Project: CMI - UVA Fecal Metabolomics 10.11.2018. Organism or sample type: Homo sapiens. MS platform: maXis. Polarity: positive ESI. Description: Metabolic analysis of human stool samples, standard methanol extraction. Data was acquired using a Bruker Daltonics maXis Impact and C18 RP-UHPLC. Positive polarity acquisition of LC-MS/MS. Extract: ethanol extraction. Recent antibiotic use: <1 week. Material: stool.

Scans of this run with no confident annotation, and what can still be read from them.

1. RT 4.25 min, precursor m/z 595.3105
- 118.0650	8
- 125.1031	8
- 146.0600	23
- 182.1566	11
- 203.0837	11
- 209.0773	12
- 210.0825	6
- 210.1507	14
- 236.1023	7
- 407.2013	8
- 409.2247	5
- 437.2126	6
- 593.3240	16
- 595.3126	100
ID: By mass alone: 118.0650 C8H8N+. No formula scored well. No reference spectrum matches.

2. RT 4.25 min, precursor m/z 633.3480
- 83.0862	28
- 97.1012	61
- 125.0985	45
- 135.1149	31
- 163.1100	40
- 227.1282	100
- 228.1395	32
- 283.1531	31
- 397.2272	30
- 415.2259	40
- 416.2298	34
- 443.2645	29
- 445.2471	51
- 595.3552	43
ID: Ion formula probably C31H53O13+. A better scan would help confirm this.

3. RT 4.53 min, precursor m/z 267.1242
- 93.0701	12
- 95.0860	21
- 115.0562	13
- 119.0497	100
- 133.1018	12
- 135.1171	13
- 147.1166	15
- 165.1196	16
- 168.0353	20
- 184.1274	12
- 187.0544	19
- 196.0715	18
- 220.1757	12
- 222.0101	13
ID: Ion formula probably C14H19O5+.

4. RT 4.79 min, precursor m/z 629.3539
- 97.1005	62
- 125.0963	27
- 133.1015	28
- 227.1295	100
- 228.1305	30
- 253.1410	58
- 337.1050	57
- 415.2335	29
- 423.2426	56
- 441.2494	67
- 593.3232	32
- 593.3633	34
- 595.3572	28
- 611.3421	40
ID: Mass differences fit H2O to 611.3421. By mass alone: 133.1015 C10H13+. No formula scored well. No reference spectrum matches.

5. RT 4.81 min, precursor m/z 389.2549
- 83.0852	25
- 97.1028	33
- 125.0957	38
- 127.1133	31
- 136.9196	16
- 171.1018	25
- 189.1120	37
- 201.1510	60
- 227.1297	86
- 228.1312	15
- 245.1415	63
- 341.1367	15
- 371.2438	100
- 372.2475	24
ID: Ion formula probably C20H37O7+. This ion alone may not settle the call.
Peak assignments: 83.0852 C6H11+ | 125.0957 C8H13O+ | 127.1133 C8H15O+ | 171.1018 C9H15O3+ | 227.1297 C12H19O4+ | 371.2438 C20H35O6+ loss of H2O

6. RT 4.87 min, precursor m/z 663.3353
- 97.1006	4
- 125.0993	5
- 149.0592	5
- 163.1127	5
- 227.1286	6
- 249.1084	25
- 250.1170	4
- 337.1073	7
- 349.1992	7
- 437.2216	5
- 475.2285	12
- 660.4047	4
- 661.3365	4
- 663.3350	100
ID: The ion is C33H52NaO12+. This ion alone may not settle the call.

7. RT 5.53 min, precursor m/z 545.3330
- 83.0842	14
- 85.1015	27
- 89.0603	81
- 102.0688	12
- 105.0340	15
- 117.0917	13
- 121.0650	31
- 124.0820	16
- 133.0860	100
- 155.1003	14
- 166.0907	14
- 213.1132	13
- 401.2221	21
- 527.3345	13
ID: Ion formula probably C28H49O10+.
Peak assignments: 85.1015 C6H13+ | 89.0603 C4H9O2+ | 105.0340 C7H5O+ | 117.0917 C6H13O2+ | 121.0650 C8H9O+ | 133.0860 C6H13O3+ | 213.1132 C11H17O4+

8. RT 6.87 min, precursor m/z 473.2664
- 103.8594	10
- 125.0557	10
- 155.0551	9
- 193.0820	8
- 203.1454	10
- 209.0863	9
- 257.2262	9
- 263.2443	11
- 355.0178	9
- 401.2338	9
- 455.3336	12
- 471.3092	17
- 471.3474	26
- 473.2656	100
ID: No formula scored well. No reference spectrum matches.

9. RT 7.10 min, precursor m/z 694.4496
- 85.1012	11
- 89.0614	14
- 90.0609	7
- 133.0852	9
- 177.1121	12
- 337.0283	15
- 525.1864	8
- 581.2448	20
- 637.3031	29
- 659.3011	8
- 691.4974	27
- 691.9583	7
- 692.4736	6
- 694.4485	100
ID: By mass alone: 85.1012 C6H13+. No formula scored well. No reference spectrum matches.

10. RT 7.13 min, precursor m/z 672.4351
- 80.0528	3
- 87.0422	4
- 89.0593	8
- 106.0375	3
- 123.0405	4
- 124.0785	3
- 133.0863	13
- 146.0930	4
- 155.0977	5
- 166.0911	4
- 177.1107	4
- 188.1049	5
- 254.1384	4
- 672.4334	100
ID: By mass alone: 146.0930 C5H12N3O2+, 89.0593 C4H9O2+. Commonly read as 89.0593 (polyethylene glycol unit), though other structures fit. No formula scored well. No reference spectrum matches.

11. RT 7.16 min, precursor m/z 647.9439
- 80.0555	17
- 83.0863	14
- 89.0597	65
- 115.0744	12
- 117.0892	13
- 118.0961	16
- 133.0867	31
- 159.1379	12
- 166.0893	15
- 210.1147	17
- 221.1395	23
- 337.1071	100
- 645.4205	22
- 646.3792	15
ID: By mass alone: 133.0867 C6H13O3+, 89.0597 C4H9O2+, 83.0863 C6H11+. Commonly read as 133.0867 (polyethylene glycol unit), 89.0597 (polyethylene glycol unit), though other structures fit. No formula scored well. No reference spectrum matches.

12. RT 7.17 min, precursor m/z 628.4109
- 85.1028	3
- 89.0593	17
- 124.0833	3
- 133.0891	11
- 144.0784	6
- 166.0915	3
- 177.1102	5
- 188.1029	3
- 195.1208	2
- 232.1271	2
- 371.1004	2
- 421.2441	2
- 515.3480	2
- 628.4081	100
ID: Ion formula probably C30H62NO10S+.
Peak assignments: 89.0593 C4H9O2+ | 195.1208 C12H19S+ | 421.2441 C20H37O9+ | 515.3480 C27H49NO8+• | 628.4081 precursor

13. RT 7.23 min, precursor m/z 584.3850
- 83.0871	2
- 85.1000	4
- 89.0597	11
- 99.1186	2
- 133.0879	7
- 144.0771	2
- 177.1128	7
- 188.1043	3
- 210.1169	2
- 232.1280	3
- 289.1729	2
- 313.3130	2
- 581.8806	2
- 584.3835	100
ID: By mass alone: 144.0771 C5H10N3O2+, 89.0597 C4H9O2+. Commonly read as 89.0597 (polyethylene glycol unit), though other structures fit. No formula scored well. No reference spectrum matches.

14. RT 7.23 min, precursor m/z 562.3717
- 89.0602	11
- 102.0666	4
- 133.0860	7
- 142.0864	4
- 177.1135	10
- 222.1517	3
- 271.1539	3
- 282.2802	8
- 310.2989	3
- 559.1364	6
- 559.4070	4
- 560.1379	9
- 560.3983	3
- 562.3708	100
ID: By mass alone: 102.0666 C3H8N3O+, 89.0602 C4H9O2+. Commonly read as 89.0602 (polyethylene glycol unit), though other structures fit. No formula scored well. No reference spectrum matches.

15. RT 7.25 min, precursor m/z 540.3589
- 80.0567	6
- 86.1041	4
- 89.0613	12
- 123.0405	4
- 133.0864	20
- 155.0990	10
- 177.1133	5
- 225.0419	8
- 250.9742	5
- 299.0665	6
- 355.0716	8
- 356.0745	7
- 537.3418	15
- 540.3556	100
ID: No formula scored well. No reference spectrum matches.

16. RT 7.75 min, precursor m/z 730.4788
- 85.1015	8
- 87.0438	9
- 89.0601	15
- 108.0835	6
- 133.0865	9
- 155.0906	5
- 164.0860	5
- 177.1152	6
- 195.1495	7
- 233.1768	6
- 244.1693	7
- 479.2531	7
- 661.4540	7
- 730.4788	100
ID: By mass alone: 133.0865 C6H13O3+, 89.0601 C4H9O2+, 87.0438 C4H7O2+, 85.1015 C6H13+. Commonly read as 133.0865 (polyethylene glycol unit), 89.0601 (polyethylene glycol unit), though other structures fit. No formula scored well. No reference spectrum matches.

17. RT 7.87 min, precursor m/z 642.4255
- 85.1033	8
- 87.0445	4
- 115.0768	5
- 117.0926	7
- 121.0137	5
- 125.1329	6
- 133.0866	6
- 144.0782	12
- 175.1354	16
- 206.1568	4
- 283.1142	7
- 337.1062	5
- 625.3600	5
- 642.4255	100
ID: By mass alone: 133.0866 C6H13O3+, 125.1329 C9H17+, 87.0445 C4H7O2+. Commonly read as 133.0866 (polyethylene glycol unit), though other structures fit. No formula scored well. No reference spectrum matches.

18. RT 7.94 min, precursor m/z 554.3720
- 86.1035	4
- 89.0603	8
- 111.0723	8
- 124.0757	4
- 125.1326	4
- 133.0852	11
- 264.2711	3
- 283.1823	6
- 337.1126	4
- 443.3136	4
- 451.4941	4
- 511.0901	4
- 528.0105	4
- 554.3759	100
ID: By mass alone: 125.1326 C9H17+, 89.0603 C4H9O2+. Commonly read as 89.0603 (polyethylene glycol unit), though other structures fit. No formula scored well. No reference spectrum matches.

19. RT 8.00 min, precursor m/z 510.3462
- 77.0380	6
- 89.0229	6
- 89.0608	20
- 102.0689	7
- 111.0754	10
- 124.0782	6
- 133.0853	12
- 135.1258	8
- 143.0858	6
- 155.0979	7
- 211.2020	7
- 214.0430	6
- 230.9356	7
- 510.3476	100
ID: By mass alone: 143.0858 C11H11+, 89.0608 C4H9O2+, 89.0229 C3H5O3+. Commonly read as 89.0608 (polyethylene glycol unit), though other structures fit. No formula scored well. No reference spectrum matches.

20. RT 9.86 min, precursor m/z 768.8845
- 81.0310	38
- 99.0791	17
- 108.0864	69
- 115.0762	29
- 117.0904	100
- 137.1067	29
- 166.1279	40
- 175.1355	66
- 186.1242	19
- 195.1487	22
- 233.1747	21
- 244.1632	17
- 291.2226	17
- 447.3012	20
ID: By mass alone: 115.0762 C6H11O2+. No formula scored well. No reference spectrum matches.

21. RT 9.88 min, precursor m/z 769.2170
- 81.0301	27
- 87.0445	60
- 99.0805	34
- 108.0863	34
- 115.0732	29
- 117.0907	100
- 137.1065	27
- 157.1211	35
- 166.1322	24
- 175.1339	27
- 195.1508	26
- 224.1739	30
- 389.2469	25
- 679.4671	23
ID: By mass alone: 87.0445 C4H7O2+. No formula scored well. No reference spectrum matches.
